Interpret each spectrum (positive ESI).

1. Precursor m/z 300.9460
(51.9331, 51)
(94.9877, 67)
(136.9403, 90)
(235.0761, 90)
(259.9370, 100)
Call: Likely inorganic or metal-containing ion. RT 0.7 min. Collision energy 30.

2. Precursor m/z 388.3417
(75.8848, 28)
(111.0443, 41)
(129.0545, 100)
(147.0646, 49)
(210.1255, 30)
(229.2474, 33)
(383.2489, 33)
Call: Ion C22H46NO4+, likely [M+NH4]+ of C22H42O4; structure open. RT 0.7 min. Collision energy 30.

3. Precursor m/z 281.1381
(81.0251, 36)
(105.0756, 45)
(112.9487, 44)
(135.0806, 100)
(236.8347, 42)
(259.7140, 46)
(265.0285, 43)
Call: Best ion formula, uncertain: C15H21O5+. Much of the strong signal is not assigned to this ion. RT 0.7 min. Collision energy 30.

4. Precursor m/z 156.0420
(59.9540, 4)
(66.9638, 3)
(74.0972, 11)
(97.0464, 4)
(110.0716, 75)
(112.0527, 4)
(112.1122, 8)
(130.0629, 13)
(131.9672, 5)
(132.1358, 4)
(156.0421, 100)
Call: Unassigned. RT 0.7 min. Collision energy 30.

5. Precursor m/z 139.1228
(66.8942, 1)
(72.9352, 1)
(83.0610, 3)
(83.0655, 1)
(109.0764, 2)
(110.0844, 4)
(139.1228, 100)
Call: Composition C8H15N2+; not identified further. RT 0.6 min. Collision energy 30.
Ranked candidates: 0.20 C4mim, CCCCn1cc[n+](C)c1 as [M]+ | 0.09 5-butan-2-yl-2-methyl-1H-imidazole, CCC(C)c1cnc(C)[nH]1 as [M+H]+ | 0.05 5-butan-2-yl-1-methylimidazole, CCC(C)c1cncn1C as [M+H]+ | 0.66 none of these
Peak assignments: 83.0610 C4H7N2+ (C4H8 lost) | 109.0764 C6H9N2+ (C2H6 lost) | 139.1228 C8H15N2+ (precursor)

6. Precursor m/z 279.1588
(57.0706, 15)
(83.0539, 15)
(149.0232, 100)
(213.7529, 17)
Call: Tentatively Diisobutyl phthalate, CC(C)COC(=O)c1ccccc1C(=O)OCC(C)C or a related isomer (C16H22O4, [M+H]+). Likely class: Benzene and substituted derivatives. The spectrum may be mixed. RT 0.7 min. Collision energy 30.
Ranked candidates for C16H22O4 [M+H]+: 0.30 Dibutyl phthalate, CCCCOC(=O)c1ccccc1C(=O)OCCCC | 0.17 Diisobutyl phthalate, CC(C)COC(=O)c1ccccc1C(=O)OCC(C)C | 0.03 MEHP, CCCCC(CC)COC(=O)c1ccccc1C(=O)O | 0.03 2-Methyl butyl propyl phthalate, CCCOC(=O)c1ccccc1C(=O)OCC(C)CC | 0.47 none of these
Peak assignments: 57.0706 C4H9+ | 149.0232 C8H5O3+

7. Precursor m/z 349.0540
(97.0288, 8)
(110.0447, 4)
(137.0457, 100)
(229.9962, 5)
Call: [M+H]+ of C10H13N4O8P; probably Inosine-5'-monophosphate, O=c1nc[nH]c2c1ncn2C1OC(COP(=O)(O)O)C(O)C1O or a near isomer. This scan alone may not settle the call. RT 0.7 min. Collision energy 30.
Ranked candidates for C10H13N4O8P [M+H]+: 0.40 Inosine-5'-monophosphate, O=c1nc[nH]c2c1ncn2C1OC(COP(=O)(O)O)C(O)C1O | 0.03 O=P(O)(O)OCC1OC(n2cnc3nc(O)ncc32)C(O)C1O | 0.03 Inosine 2'-phosphate, O=c1nc[nH]c2c1ncn2C1OC(CO)C(O)C1OP(=O)(O)O | 0.54 none of these
Peak assignments: 97.0288 C5H5O2+ | 110.0447 C2H8NO4+

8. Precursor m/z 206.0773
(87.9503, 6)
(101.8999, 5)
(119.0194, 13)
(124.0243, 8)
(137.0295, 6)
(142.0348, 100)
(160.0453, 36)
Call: Probably not a sample metabolite as such: magnesium adduct ion, MgC8H12N3O2+. RT 0.7 min. Collision energy 30.

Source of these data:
Source: Homo sapiens
Acquired on: Thermo Q Exactive Orbitrap
Study design: Untargeted lipidomics of whole blood from patients with maple syrup urine disease (MSUD), MSUD patients after liver transplantation, and healthy controls. The study asks how blood lipid profiles differ between these groups.
This injection: method: reversed-phase C18, positive mode; material: whole blood; clinical group: maple syrup urine disease; extract: methanol; disease state: MSUD
Project: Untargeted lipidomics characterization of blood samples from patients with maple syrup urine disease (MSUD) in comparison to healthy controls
